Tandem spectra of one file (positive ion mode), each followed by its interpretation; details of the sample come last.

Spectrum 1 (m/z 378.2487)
strong (>30%): 57.0335 [C3H5O+] 59.0492 [C3H7O+] 71.0492 [C4H7O+] 88.1122 97.0648 [C6H9O+] 99.0439 [C5H7O2+] 101.0593 [C5H9O2+] 111.0805 [C7H11O+] 113.0596 [C6H9O2+] 115.0744 [C6H11O2+] 123.0808 [C8H11O+] 141.0913 [C8H13O2+]
medium (5-30%): 67.9930 74.0962
-> Ion formula probably C18H36NO7+. The spectrum may be mixed. RT = 93 s CE 30.

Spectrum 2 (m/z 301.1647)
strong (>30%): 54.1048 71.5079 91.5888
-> Ion formula probably C15H25O6+. This scan alone may not settle the call. Some main peaks are unassigned, so the spectrum may be mixed. The spectrum may be mixed. RT = 95 s CE 30.

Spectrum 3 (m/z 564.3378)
strong (>30%): 113.0595 [C6H9O2+]
medium (5-30%): 88.1121 [C5H14N+] 235.0785 437.1945 495.1998 508.0859
-> Ion formula probably C27H50NO11+. This scan alone may not settle the call. RT = 93 s CE 30.

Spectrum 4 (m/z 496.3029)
strong (>30%): 257.1757 263.2371 [C18H31O+] 337.2749 355.2835 [C21H39O4+]
medium (5-30%): 59.0605 88.1122 [C5H14N+] 95.0856 [C7H11+] 175.1478 [C13H19+] 241.1812 [C17H23N+•]
-> Probably PE 18:0, C23H46NO8P, as [M+H]+. RT = 91 s CE 30.

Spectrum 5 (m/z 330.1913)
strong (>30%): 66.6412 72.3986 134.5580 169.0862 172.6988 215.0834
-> Ion formula probably C16H28NO6+. This scan alone may not settle the call. Some main peaks are unassigned, so the spectrum may be mixed. The spectrum may be mixed. RT = 93 s CE 30.

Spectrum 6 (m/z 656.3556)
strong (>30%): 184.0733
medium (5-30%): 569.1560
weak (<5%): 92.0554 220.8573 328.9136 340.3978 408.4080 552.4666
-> Candidate ion formulas, none certain: C33H55NO10P+ (score 0.49, explains 39%). RT = 95 s CE 30.

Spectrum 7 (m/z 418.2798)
strong (>30%): 58.2409 88.1121 [C5H14N+] 99.0436 [C5H7O2+] 120.0889
-> Ion formula probably C21H40NO7+. This scan alone may not settle the call. The spectrum may be mixed. RT = 94 s CE 30.

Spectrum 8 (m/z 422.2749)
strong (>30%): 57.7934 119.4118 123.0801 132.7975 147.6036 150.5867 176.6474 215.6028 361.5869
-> Ion formula probably C20H40NO8+. This ion alone may not settle the call. Some main peaks are unassigned, so the spectrum may be mixed. The spectrum may be mixed. RT = 93 s CE 30.

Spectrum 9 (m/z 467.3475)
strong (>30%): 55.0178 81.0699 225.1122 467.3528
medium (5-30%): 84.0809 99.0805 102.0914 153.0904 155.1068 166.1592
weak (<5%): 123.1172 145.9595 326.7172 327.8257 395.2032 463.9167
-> Candidate ion formulas, none certain: C26H47N2O5+ (score 0.92, explains 72%). Under C26H47N2O5+: assigned ions: 225.1122 C12H17O4+, 166.1592 C11H20N+, 155.1068 C9H15O2+, 153.0904 C9H13O2+, 123.1172 C9H15+, 102.0914 C5H12NO+, 99.0805 C6H11O+, 84.0809 C5H10N+, 81.0699 C6H9+, 55.0178 C3H3O+. The spectrum may be mixed. RT = 92 s CE 30.

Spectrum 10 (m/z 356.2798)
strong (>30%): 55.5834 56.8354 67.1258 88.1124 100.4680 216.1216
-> Ion formula probably C20H38NO4+. This scan alone may not settle the call. Some main peaks are unassigned, so the spectrum may be mixed. The spectrum may be mixed. RT = 95 s CE 30.

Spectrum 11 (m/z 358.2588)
strong (>30%): 85.0286 [C4H5O2+] 88.1120 [C5H14N+] 96.9808 97.0657 102.1275 [C6H16N+] 123.1169 [C9H15+] 144.1022 [C7H14NO2+] 166.1716
-> Ion formula probably C19H36NO5+. The spectrum may be mixed. RT = 93 s CE 30.

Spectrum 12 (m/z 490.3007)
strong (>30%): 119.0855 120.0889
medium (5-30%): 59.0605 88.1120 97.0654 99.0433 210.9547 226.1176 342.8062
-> Fragments with one fitting formula: 119.0855 C9H11+, 88.1120 C5H14N+, 59.0605 C2H7N2+. The spectrum may be mixed. RT = 95 s CE 30.

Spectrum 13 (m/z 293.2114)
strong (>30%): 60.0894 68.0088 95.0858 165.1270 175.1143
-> Ion formula probably C18H29O3+. This scan alone may not settle the call. The spectrum may be mixed. RT = 95 s CE 30.

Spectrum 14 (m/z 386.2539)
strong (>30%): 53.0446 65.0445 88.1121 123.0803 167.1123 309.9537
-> Ion formula probably C20H36NO6+. This scan alone may not settle the call. Some main peaks are unassigned, so the spectrum may be mixed. The spectrum may be mixed. RT = 93 s CE 30.

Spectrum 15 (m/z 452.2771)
strong (>30%): 280.2632 [C18H34NO+]
medium (5-30%): 89.0596 [C4H9O2+] 99.0441 [C5H7O2+] 119.0856 [C9H11+] 163.1329 [C8H19O3+]
weak (<5%): 55.0511 61.0399 79.0287 88.1124 [C5H14N+] 111.0445 129.8623 155.0701 281.2665 282.2310 297.8106
-> Ion formula probably C21H43NO7P+. The call may need more than this one scan. The spectrum may be mixed. RT = 93 s CE 30.

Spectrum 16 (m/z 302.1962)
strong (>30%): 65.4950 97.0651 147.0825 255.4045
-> The ion is C15H28NO5+. This scan alone may not settle the call. Some main peaks are unassigned, so the spectrum may be mixed. RT = 94 s CE 30.

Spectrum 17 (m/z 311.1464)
strong (>30%): 83.0855 [C6H11+] 109.1010 [C8H13+] 111.0802 [C7H11O+] 121.1007 [C9H13+] 123.1169 [C9H15+] 127.1118 [C8H15O+] 149.1324 [C11H17+] 293.2484
-> Ion formula probably C14H24NaO6+. This ion alone may not settle the call. The spectrum may be mixed. RT = 95 s CE 30.

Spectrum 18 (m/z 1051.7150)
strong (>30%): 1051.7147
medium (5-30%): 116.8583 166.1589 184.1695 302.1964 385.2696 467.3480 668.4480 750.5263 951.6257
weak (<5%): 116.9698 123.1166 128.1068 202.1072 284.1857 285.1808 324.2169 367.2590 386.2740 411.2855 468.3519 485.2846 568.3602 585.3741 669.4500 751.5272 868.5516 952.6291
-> Fragments with one fitting formula: 166.1589 C11H20N+, 128.1068 C7H14NO+, 123.1166 C9H15+. RT = 92 s CE 30.

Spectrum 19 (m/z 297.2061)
strong (>30%): 109.1014 [C8H13+] 113.0956 [C7H13O+] 121.1016 [C9H13+] 227.0213 279.2328
-> Ion formula probably C17H29O4+. This scan alone may not settle the call. The spectrum may be mixed. RT = 93 s CE 30.
Possible structures for C17H28O4 [M+H]+ (probability): 10-Deoxymethynolide, CCC1OC(=O)C(C)C(O)C(C)CC(C)C(=O)C=CC1C: 0.06; CCC(C)C(=O)OCC(C)=CCCC(C)=CCOC(C)=O: 0.03; CCOC(=O)C(C)C(=O)CC(O)CC1CC=C(C)C1(C)C: 0.03; not listed: 0.88

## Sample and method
Source: Caenorhabditis elegans
Acquired on: Thermo Orbitrap ID-X Tribrid
This injection: method: positive mode lipidomics, C18; time: day 1 adult; material: whole worms (day 1 adults); genotype: wild type; medium: NGM plates with OP50, 51 mM NaCl; sample source: C.Elegans tissue
Study: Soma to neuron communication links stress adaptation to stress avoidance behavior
